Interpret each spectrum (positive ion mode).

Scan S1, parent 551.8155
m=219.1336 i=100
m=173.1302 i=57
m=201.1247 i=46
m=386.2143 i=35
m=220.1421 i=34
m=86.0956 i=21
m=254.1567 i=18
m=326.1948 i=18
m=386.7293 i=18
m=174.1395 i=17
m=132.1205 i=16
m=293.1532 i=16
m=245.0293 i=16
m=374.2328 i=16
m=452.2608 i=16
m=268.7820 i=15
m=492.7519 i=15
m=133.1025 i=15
Low-mass fragments fit 86.0956 C5H12N+. Often a marker: 86.0956 (leucine or isoleucine immonium); isomers are possible. It comes off at 250 s.

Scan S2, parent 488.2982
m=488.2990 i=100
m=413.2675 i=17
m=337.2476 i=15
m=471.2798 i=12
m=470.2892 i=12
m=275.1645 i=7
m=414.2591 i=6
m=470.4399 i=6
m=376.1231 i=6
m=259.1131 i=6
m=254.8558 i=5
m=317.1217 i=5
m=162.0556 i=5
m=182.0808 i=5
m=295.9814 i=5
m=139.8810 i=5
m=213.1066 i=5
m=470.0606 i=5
[M+Na]+ of C26H43NO6; a weak lead is glycocholic acid, CC(CCC(=O)NCC(=O)O)C1CCC2C3C(O)CC4CC(O)CCC4(C)C3CC(O)C12C or something close to it. It comes off at 303 s.

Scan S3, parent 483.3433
m=412.2831 i=100 "C26H38NO3+"
m=337.2523 i=42 "C24H33O+"
m=413.2865 i=41
m=338.2513 i=37 "C16H36NO6+"
m=227.1401 i=28 "C11H19N2O3+"
m=319.2416 i=23 "C24H31+"
m=199.1463 i=19
m=414.2893 i=19
m=267.1744 i=16
m=225.1629 i=16 "C17H21+"
m=213.1641 i=15 "C16H21+"
m=211.1475 i=14 "C16H19+"
m=227.1797 i=14 "C17H23+"
m=320.2455 i=14 "C19H32N2O2+•"
m=241.1582 i=13 "C17H21O+"
m=254.0346 i=13
m=239.1804 i=13 "C18H23+"
m=228.1910 i=12
[M+NH4]+ of C26H43NO6; best candidate, uncertain: glycocholic acid, CC(CCC(=O)NCC(=O)O)C1CCC2C3C(O)CC4CC(O)CCC4(C)C3CC(O)C12C. Likely class: Steroids and steroid derivatives. (p = 0.63). It comes off at 303 s.
Candidates for C26H43NO6 [M+NH4]+, with the chance of each: glycocholic acid, CC(CCC(=O)NCC(=O)O)C1CCC2C3C(O)CC4CC(O)CCC4(C)C3CC(O)C12C (0.63); CC(CCC(=O)NCC(=O)O)C1CCC2C3CC(O)C4CC(O)CCC4(C)C3CC(O)C12C (0.05); CC(CCC(=O)NCC(=O)O)C1CCC2C3CC(O)C4C(O)CCCC4(C)C3CC(O)C12C (0.04); not listed (0.28)

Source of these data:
Source given for the study: Pseudomonas aeruginosa group
MS platform: maXis
Material: sputum (uncultured)
Study: WinCF pH Experiments
